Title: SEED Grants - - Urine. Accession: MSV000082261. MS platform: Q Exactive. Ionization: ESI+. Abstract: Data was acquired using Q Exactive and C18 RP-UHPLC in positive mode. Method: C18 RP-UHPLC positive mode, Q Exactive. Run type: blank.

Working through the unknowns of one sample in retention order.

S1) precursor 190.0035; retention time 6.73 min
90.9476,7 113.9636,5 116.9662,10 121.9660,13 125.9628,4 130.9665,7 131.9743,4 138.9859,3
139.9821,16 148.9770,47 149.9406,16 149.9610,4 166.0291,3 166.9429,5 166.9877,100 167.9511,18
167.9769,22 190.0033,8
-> Likely inorganic or metal-containing ion. Estimated probability 0.80.

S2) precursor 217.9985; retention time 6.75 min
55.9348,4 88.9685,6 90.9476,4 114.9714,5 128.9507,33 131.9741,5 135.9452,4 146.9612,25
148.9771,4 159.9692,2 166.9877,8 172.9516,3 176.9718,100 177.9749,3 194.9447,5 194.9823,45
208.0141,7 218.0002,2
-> Likely inorganic or metal-containing ion. Estimated probability 0.80.

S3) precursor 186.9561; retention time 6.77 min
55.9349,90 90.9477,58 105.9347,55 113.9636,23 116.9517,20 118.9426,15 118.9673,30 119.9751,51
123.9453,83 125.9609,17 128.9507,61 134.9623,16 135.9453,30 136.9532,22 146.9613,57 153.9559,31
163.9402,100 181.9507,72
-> Likely inorganic or metal-containing ion. Estimated probability 0.80.

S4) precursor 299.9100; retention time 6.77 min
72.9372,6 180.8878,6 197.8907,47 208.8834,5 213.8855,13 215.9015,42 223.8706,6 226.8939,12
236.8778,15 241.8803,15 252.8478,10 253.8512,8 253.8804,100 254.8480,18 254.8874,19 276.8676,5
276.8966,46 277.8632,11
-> Likely inorganic or metal-containing ion. Estimated probability 0.80.

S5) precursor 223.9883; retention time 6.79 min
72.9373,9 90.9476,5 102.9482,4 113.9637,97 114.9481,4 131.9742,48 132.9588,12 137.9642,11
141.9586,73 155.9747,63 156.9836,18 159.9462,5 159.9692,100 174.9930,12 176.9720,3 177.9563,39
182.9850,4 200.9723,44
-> Likely inorganic or metal-containing ion. Estimated probability 0.80.

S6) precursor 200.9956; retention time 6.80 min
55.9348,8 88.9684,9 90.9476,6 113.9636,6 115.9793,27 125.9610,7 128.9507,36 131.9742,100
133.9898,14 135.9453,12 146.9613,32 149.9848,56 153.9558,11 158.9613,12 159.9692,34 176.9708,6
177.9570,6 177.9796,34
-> Likely inorganic or metal-containing ion. Estimated probability 0.80.

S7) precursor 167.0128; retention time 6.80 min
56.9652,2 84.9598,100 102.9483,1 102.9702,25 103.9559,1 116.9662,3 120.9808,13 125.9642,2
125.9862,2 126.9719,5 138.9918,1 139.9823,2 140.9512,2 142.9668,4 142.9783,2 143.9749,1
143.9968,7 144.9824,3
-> Likely inorganic or metal-containing ion. Estimated probability 0.80.

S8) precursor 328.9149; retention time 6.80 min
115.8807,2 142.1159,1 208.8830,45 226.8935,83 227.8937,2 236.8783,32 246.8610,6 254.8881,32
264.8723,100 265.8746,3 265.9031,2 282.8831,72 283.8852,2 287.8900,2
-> Likely inorganic or metal-containing ion. Estimated probability 0.80.

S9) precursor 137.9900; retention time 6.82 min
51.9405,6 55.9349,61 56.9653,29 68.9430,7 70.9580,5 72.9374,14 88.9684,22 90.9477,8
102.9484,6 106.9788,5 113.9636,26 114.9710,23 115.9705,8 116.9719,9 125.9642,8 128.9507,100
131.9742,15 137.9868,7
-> Likely inorganic or metal-containing ion. Estimated probability 0.80.

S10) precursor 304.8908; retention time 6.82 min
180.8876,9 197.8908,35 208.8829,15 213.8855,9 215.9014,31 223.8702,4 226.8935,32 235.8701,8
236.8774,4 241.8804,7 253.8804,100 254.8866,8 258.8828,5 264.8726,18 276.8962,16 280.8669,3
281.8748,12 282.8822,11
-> Likely inorganic or metal-containing ion. Estimated probability 0.80.

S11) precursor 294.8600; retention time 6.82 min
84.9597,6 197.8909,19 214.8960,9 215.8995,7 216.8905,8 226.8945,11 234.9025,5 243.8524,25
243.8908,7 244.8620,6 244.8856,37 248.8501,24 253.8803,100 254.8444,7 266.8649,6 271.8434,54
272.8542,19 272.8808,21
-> Likely inorganic or metal-containing ion. Estimated probability 0.80.

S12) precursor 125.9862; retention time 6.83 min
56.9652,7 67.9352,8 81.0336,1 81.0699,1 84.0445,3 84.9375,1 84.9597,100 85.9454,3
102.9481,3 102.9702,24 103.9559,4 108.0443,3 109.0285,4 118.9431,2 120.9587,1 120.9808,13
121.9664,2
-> Probably not a sample metabolite as such: calcium adduct ion, CaC3H4NO2+. Estimated probability 0.65.

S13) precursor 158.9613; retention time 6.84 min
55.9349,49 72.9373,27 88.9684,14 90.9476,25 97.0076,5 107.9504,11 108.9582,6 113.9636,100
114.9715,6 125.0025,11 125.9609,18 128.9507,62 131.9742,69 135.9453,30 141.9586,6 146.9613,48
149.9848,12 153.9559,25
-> Likely inorganic or metal-containing ion. Estimated probability 0.80.

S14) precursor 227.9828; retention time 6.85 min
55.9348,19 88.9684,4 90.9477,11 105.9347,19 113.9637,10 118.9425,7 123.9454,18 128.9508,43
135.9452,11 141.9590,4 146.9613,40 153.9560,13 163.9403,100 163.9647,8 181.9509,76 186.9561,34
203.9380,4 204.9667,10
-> Likely inorganic or metal-containing ion. Estimated probability 0.80.

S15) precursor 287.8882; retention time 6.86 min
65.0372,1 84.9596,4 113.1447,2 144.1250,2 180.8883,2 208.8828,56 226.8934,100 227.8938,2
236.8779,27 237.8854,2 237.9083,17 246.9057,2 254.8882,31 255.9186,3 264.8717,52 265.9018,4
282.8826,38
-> Likely inorganic or metal-containing ion. Estimated probability 0.80.

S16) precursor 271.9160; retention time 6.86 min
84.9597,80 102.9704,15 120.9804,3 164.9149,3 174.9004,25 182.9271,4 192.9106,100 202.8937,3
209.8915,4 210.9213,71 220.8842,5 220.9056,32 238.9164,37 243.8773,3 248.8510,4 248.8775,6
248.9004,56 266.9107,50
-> Likely inorganic or metal-containing ion. Estimated probability 0.80.

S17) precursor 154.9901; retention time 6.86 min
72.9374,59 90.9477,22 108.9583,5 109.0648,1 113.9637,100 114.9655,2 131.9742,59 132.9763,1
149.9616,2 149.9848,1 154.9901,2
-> Likely inorganic or metal-containing ion. Estimated probability 0.80.

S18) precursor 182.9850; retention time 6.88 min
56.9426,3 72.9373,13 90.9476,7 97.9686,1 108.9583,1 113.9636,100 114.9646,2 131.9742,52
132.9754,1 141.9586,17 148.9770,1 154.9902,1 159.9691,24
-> Likely inorganic or metal-containing ion. Estimated probability 0.80.

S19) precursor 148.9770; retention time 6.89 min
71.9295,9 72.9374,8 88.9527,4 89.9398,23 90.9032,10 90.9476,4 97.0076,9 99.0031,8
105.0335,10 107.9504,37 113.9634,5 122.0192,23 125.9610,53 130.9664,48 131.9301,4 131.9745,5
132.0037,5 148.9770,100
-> Likely inorganic or metal-containing ion. Estimated probability 0.80.

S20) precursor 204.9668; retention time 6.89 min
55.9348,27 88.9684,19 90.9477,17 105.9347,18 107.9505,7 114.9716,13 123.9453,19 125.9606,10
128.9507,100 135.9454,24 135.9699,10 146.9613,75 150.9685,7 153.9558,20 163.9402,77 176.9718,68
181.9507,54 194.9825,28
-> Likely inorganic or metal-containing ion. Estimated probability 0.80.

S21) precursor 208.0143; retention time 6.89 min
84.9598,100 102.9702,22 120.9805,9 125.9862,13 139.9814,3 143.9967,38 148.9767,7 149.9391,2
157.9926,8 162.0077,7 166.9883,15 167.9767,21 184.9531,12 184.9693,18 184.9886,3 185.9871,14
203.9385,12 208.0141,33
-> Likely inorganic or metal-containing ion. Estimated probability 0.80.

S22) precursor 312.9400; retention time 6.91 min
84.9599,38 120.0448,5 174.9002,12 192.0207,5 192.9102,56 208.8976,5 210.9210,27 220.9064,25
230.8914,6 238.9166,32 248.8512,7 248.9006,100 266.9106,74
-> Likely inorganic or metal-containing ion. Estimated probability 0.80.

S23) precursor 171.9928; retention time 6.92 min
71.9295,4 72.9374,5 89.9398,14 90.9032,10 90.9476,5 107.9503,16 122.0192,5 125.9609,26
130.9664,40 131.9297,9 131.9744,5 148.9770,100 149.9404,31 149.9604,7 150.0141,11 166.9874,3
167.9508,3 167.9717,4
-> Likely inorganic or metal-containing ion. Estimated probability 0.80.

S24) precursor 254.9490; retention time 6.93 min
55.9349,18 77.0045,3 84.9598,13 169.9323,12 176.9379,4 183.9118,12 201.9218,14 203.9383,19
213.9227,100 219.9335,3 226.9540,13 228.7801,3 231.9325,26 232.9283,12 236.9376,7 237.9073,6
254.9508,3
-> Likely inorganic or metal-containing ion. Estimated probability 0.80.

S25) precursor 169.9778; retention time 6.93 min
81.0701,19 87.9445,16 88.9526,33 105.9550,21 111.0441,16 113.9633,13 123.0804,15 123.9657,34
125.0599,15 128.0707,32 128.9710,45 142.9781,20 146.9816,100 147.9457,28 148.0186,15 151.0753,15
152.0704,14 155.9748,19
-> No formula scored well. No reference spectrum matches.
